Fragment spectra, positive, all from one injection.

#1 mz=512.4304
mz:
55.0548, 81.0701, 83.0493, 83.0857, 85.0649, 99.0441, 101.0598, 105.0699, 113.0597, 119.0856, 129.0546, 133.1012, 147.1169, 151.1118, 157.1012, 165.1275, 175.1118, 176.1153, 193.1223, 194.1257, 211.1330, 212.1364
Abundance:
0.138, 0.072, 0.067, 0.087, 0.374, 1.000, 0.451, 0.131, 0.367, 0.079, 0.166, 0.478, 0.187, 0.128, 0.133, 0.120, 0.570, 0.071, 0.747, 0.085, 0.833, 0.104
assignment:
C4H7+, C6H9+, C5H7O+, C6H11+, C5H9O+, C5H7O2+, C5H9O2+, C8H9+, C6H9O2+, C9H11+, C6H9O3+, C10H13+, C11H15+, C10H15O+, C12H13+, C11H17O+, C12H15O+, -, C12H17O2+, -, C12H19O3+, -
Call: C30H58NO5+; most likely C30H54O5 as [M+NH4]+. No structure assigned. Retention 5.9 min.

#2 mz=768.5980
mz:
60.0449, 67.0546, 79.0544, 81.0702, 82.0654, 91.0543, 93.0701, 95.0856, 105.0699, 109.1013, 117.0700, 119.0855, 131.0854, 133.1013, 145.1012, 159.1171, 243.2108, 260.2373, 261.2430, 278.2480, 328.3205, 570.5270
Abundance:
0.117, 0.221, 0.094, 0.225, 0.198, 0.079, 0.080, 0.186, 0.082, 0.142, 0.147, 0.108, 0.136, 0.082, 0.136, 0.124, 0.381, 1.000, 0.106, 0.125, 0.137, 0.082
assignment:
C2H6NO+, C5H7+, C6H7+, C6H9+, C5H8N+, C7H7+, C7H9+, C7H11+, C8H9+, C8H13+, C9H9+, C9H11+, C10H11+, C10H13+, C11H13+, C12H15+, C18H27+, C18H30N+, -, C18H32NO+, C20H42NO2+, C38H68NO2+
Call: A weak lead: HexCer 38:3;O3, C44H81NO9, [M+H]+. Retention 5.9 min.

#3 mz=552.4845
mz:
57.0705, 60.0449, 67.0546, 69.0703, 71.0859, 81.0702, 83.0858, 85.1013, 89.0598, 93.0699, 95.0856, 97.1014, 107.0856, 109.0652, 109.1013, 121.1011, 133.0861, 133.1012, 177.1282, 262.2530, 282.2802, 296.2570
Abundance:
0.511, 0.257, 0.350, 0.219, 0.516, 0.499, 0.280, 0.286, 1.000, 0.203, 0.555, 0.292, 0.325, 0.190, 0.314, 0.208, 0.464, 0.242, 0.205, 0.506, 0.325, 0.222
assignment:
C4H9+, -, C5H7+, C5H9+, C5H11+, C6H9+, C6H11+, C6H13+, -, C7H9+, C7H11+, C7H13+, C8H11+, C7H9O+, C8H13+, C9H13+, -, C10H13+, C12H17O+, C18H32N+, C18H36NO+, C18H34NO2+
Call: Ion formula probably C30H66NO7+. Retention 5.9 min.

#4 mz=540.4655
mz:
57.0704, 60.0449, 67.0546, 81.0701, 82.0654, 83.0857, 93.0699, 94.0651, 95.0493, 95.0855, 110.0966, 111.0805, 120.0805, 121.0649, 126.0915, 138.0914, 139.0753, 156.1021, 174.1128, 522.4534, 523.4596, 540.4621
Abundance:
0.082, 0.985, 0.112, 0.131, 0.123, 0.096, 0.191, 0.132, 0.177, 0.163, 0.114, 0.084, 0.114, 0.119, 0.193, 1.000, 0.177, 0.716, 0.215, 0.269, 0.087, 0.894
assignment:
C4H9+, -, C5H7+, C6H9+, -, C6H11+, C7H9+, -, C6H7O+, C7H11+, -, C7H11O+, -, C8H9O+, -, -, C8H11O2+, C8H14NO2+, C8H16NO3+, C32H60NO4+ (H2O lost), -, precursor
Call: Ion formula probably C32H62NO5+. Another ion of the same compound would help confirm this. Retention 5.9 min.

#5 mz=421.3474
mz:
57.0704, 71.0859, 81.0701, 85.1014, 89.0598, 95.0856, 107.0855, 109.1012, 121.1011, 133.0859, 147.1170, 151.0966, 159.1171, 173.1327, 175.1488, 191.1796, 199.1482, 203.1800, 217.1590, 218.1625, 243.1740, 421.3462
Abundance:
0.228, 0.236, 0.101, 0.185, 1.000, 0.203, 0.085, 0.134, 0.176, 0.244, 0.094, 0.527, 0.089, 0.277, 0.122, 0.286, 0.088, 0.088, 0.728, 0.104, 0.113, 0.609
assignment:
C4H9+, C5H11+, C6H9+, C6H13+, -, C7H11+, C8H11+, C8H13+, C9H13+, -, C11H15+, -, C12H15+, C13H17+, C13H19+, C14H23+, C15H19+, C15H23+, C15H21O+, -, C17H23O+, precursor
Call: Composition C30H45O+; not identified further. This scan alone may not settle the call. Retention 5.9 min.

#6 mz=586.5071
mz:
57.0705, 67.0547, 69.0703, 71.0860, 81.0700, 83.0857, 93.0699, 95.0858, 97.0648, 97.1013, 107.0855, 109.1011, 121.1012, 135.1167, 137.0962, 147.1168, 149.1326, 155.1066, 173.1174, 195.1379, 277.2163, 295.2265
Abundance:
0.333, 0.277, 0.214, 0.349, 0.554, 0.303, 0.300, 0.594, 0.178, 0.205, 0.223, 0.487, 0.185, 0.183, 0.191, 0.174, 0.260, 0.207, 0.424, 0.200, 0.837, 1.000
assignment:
C4H9+, C5H7+, C5H9+, C5H11+, C6H9+, C6H11+, C7H9+, C7H11+, C6H9O+, C7H13+, C8H11+, C8H13+, C9H13+, C10H15+, C9H13O+, C11H15+, C11H17+, C9H15O2+, C9H17O3+, C12H19O2+, C18H29O2+, C18H31O3+
Call: Ion formula probably C34H68NO6+. This spectrum alone may not be enough to confirm it. Retention 5.9 min.

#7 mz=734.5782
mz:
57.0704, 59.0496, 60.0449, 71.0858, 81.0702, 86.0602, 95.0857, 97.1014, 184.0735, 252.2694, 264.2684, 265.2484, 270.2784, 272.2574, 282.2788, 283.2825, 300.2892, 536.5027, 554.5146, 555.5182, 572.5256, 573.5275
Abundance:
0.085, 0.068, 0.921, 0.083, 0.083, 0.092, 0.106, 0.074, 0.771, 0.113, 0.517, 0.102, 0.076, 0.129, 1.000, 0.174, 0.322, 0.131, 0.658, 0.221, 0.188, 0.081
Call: Mass differences fit C6H10O5 to 572.5256, C6H12O6 to 554.5146. Small ions: 97.1014 C7H13+, 95.0857 C7H11+, 86.0602 C4H8NO+, 81.0702 C6H9+, 71.0858 C5H11+, 60.0449 C2H6NO+, 59.0496 C3H7O+, 57.0704 C4H9+. Retention 5.9 min.

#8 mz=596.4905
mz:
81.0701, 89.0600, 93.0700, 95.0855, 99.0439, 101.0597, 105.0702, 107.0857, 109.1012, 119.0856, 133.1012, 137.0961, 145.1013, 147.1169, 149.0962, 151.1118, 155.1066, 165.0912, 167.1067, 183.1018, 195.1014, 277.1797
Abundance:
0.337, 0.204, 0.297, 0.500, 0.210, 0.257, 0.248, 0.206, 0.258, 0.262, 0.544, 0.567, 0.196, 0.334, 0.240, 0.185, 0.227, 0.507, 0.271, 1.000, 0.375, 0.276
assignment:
C6H9+, -, C7H9+, C7H11+, C5H7O2+, C5H9O2+, C8H9+, C8H11+, C8H13+, C9H11+, C10H13+, C9H13O+, C11H13+, C11H15+, C10H13O+, C10H15O+, C9H15O2+, C10H13O2+, C10H15O2+, C10H15O3+, C11H15O3+, C17H25O3+
Call: Ion formula probably C35H66NO6+. Retention 5.9 min.

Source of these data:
Source: Homo sapiens
Mass spectrometer: Q Exactive
Study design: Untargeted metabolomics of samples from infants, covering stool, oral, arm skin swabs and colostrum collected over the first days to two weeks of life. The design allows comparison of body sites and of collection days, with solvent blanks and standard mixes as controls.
Time: day 4
Extract: ethanol-water (9:1)
Method: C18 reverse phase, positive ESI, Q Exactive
Material: feces
